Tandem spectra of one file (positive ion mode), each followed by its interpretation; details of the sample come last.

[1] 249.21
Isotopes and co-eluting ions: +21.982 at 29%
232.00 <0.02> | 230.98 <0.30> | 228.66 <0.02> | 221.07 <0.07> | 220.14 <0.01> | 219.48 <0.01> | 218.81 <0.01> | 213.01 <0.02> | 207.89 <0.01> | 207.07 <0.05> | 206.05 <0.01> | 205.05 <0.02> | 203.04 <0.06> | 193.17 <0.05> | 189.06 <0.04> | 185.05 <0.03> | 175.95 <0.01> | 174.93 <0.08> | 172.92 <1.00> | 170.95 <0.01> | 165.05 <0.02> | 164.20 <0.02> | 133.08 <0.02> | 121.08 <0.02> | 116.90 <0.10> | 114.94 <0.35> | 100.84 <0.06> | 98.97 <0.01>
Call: Ion formula probably C13H29O4+. The call may need more than this one scan. It comes off at 69.1 min. CE 35.

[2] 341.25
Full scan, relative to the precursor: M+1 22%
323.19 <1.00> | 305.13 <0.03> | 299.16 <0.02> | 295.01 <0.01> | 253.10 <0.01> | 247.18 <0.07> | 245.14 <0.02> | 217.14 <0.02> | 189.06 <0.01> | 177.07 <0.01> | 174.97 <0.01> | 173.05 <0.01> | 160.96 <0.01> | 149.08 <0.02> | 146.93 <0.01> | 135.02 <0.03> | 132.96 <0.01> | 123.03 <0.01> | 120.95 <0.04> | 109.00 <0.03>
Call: Ion formula probably C23H33O2+. The call may need more than this one scan. It comes off at 70.0 min. CE 35.

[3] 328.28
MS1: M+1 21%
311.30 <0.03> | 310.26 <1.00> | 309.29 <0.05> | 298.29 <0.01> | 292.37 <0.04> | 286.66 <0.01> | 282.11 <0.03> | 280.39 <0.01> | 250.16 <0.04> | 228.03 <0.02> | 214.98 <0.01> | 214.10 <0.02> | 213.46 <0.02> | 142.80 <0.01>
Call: Ion formula probably C19H38NO3+. The call may need more than this one scan. It comes off at 69.1 min. CE 35.

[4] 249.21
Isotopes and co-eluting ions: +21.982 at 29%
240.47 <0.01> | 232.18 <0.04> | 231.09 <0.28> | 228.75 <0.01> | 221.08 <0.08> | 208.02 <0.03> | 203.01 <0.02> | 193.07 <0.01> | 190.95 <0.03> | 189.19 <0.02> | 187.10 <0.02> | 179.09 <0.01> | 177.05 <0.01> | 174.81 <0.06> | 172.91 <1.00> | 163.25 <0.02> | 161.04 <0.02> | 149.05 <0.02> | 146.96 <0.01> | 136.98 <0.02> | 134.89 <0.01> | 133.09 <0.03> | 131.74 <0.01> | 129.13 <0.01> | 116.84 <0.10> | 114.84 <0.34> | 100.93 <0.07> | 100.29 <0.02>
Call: Ion formula probably C13H29O4+. The call may need more than this one scan. It comes off at 69.1 min. CE 35.

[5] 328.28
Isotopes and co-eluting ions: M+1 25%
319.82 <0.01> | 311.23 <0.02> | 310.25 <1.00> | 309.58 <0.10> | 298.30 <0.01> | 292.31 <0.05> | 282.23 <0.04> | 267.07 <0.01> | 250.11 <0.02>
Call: Ion formula probably C19H38NO3+. The call may need more than this one scan. It comes off at 69.1 min. CE 35.

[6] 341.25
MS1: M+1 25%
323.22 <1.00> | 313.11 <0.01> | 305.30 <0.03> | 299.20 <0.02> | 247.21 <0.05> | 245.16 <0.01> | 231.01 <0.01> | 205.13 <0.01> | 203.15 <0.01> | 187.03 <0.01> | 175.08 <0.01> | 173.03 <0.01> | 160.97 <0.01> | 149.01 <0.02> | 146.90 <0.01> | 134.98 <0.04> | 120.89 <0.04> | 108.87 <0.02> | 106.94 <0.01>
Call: Ion formula probably C23H33O2+. The call may need more than this one scan. It comes off at 69.0 min. CE 35.

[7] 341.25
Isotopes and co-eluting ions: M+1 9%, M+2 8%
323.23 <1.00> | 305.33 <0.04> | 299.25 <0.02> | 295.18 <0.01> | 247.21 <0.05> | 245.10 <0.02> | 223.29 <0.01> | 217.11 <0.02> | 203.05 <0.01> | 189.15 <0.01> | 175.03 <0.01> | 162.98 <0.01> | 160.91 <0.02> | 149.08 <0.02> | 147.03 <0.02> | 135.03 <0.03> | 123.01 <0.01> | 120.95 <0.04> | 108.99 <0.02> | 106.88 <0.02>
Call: Ion formula probably C23H33O2+. The call may need more than this one scan. It comes off at 69.3 min. CE 35.

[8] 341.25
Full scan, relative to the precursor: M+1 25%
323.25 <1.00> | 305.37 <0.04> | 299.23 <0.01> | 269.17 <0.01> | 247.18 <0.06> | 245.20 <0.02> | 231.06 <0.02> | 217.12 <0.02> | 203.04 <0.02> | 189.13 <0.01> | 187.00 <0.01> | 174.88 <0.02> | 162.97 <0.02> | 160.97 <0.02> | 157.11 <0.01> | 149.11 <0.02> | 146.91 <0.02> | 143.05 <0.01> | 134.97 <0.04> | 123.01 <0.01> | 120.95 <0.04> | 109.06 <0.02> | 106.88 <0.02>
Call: Ion formula probably C23H33O2+. The call may need more than this one scan. It comes off at 69.6 min. CE 35.

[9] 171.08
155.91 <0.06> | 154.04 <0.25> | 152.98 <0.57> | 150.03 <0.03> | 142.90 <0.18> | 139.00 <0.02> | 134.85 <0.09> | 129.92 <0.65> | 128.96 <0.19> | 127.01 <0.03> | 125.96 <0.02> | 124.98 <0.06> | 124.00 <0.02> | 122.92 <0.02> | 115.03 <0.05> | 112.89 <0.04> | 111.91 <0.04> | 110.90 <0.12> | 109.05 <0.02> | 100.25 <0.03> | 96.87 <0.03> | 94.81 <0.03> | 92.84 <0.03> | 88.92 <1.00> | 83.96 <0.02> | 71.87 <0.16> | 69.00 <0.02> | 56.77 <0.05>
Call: Ion formula probably C7H11N2O3+. The call may need more than this one scan. It comes off at 69.1 min. CE 35.

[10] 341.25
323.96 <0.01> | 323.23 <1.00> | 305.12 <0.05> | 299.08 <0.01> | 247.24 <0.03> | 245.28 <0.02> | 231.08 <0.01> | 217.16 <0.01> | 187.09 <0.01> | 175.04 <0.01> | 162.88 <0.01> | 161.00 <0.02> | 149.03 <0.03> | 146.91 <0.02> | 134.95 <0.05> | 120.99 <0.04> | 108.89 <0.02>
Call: Ion formula probably C23H33O2+. The call may need more than this one scan. It comes off at 69.0 min. CE 35.

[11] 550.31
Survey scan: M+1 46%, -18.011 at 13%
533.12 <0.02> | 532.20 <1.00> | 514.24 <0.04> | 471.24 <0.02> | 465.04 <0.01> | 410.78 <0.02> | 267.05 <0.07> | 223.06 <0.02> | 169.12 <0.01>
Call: Ion formula probably C31H45NNaO6+. The call may need more than this one scan. It comes off at 68.9 min. CE 35.

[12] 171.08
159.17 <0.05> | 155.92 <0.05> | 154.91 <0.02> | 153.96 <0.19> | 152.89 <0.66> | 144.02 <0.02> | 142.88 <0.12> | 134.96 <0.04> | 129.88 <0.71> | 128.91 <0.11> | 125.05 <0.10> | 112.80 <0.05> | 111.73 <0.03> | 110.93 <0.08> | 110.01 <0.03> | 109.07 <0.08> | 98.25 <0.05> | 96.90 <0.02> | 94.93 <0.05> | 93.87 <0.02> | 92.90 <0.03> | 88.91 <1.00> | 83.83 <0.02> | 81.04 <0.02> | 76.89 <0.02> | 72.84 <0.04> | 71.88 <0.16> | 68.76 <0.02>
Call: Ion formula probably C7H11N2O3+. The call may need more than this one scan. It comes off at 69.8 min. CE 35.

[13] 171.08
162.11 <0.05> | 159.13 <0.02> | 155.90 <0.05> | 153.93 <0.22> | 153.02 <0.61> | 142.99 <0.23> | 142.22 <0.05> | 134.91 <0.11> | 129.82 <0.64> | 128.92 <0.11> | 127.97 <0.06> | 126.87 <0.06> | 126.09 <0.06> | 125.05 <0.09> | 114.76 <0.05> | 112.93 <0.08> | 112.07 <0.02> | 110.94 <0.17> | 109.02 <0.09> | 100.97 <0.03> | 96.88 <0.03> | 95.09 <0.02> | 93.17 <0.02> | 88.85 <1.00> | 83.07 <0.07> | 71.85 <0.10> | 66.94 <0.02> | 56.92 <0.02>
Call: Ion formula probably C7H11N2O3+. The call may need more than this one scan. It comes off at 69.3 min. CE 35.

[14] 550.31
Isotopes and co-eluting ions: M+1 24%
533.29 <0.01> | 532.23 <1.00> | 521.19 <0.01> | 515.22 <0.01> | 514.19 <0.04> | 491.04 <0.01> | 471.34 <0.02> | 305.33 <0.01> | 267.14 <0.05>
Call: Ion formula probably C31H45NNaO6+. The call may need more than this one scan. It comes off at 69.0 min. CE 35.

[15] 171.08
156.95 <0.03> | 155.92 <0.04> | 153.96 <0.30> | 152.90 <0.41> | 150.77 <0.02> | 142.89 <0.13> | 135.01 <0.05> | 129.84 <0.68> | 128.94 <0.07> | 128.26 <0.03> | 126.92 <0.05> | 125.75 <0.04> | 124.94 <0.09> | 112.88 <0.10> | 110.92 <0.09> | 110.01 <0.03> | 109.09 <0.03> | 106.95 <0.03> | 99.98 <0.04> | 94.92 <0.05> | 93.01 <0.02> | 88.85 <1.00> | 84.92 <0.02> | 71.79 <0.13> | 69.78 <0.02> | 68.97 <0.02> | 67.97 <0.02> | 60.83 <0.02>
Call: Ion formula probably C7H11N2O3+. The call may need more than this one scan. It comes off at 69.9 min. CE 35.

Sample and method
The study covers: Daucus carota, Capsicum annuum, Malus pumila, Brassica oleracea var. italica
MS platform: LTQ-FT (Thermo Fisher Scientific)
Run details: tissue: stalk and floret; organism: Brassica oleracea var. italica; isolate: KDRI2022_SE62_KP002
Dataset: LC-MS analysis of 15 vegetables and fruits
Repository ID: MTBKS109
